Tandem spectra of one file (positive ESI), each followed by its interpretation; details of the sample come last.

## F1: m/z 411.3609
95.085|10 [C7H11+]
149.095|100 [C10H13O+]
150.097|11
Ion formula probably C29H47O+. (p = 0.51). Elutes at 8.3 min.
Candidates for C29H48O2 [M+H-H2O]+, with the chance of each: 10% CC(C)=CCCC(C)CCCC(C)CCCC1(C)CCc2c(C)c(O)c(C)c(C)c2O1; 90% not listed

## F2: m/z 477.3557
149.094|100 [C10H13O+]
150.098|12
165.089|43 [C10H13O2+]
189.126|5 [C13H17O+]
205.122|5
Ion formula probably C29H49O5+. (p = 0.52). Elutes at 6.7 min.
Candidates for C29H48O5 [M+H]+, with the chance of each: 9% Cc1c(C)c2c(c(C)c1O)CCC(C)(CCCC(C)CCCC(C)(O)CCCC(C)C(=O)O)O2 (in silico); 4% CC1=C(C)C(=O)C(CCC(C)(O)CCCC(C)CCCC(C)CCCC(C)C(=O)O)=C(C)C1=O; 87% not listed

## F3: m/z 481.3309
149.093|11 [C10H13O+]
165.090|100 [C10H13O2+]
166.090|12
205.119|11 [C13H17O2+]
219.139|6
317.247|9
321.271|11
479.340|10
481.331|26 [C31H45O4+ (precursor)]
Ion formula probably C31H45O4+. (p = 0.70). Elutes at 7.3 min.

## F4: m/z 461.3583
149.094|34 [C10H13O+]
150.099|5
163.110|8 [C11H15O+]
165.089|100 [C10H13O2+]
166.093|7
177.090|9 [C11H13O2+]
189.124|5
191.105|9 [C12H15O2+]
203.103|8 [C13H15O2+]
205.121|20 [C13H17O2+]
219.136|5 [C14H19O2+]
231.136|8 [C15H19O2+]
427.355|21
Ion C29H49O4+, likely [M+H]+ of C29H48O4; structure open. (p = 0.82). Elutes at 8.1 min.
Candidates for C29H48O4 [M+H]+, with the chance of each: 26% 13'-carboxy-alpha-tocopherol, Cc1c(C)c2c(c(C)c1O)CCC(C)(CCCC(C)CCCC(C)CCCC(C)C(=O)O)O2; 6% Cc1c(C)c2c(c(C)c1O)CC1(OO1)C(C)(CCCC(C)CCCC(C)CCCC(C)C)O2; 5% CCCC(Oc1c(C)c(C)c2c(c1C)CCC(C)(CCCC(C)CCCC(C)C)O2)C(=O)O; 63% not listed

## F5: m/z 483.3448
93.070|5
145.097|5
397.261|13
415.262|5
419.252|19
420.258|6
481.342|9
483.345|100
Ion formula probably C31H47O4+. A better scan would help confirm this. Elutes at 6.9 min.

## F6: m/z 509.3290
128.955|6
159.119|5 [C9H19S+]
165.090|80 [C10H13O2+]
166.094|17
175.115|4
179.105|9 [C11H15O2+]
205.121|39 [C13H17O2+]
206.126|14
245.048|100
246.050|14
247.053|5
285.077|30 [C13H17O5S+]
286.083|8
507.337|5
Ion C29H49O5S+, likely [M+H]+ of C29H48O5S; structure open. (p = 0.88). Elutes at 7.6 min.
Candidates for C29H48O5S [M+H]+, with the chance of each: 10% Cc1c(C)c2c(c(C)c1OS(=O)(=O)O)CCC(C)(C=CCC(C)CCCC(C)CCCC(C)C)O2 (in silico); 90% not listed

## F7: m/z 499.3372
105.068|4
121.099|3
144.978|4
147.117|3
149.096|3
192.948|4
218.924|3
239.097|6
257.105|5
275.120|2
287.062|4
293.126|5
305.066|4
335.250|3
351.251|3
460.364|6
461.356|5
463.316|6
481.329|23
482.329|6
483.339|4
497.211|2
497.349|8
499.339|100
Mass differences fit 2 H2O to 463.316. Low-mass fragments fit 149.096 C10H13O+, 147.117 C11H15+. Elutes at 6.7 min.

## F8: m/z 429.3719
95.086|5 [C7H11+]
121.101|6 [C9H13+]
149.095|100 [C10H13O+]
150.097|14
151.075|5 [C9H11O2+]
165.090|14 [C10H13O2+]
189.127|5
205.122|5
253.196|11
271.202|18 [C19H27O+]
427.351|4
Ion C29H49O2+, likely [M+H]+ of C29H48O2; structure open. A better scan would help confirm this. (p = 0.71). Elutes at 6.9 min.

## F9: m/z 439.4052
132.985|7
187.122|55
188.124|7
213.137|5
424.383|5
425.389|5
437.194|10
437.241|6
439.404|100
Ranked ion formulas (unconfirmed): C30H51N2+, score 0.15. Elutes at 11.9 min.

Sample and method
Species: Homo sapiens
Acquired on: maXis
Preparation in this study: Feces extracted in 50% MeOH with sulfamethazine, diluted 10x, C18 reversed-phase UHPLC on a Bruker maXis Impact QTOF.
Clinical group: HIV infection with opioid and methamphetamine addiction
Extract: 50% methanol
Material: feces
Treatment: no buffer
Method: C18 RP-UHPLC, Bruker maXis Impact
Project: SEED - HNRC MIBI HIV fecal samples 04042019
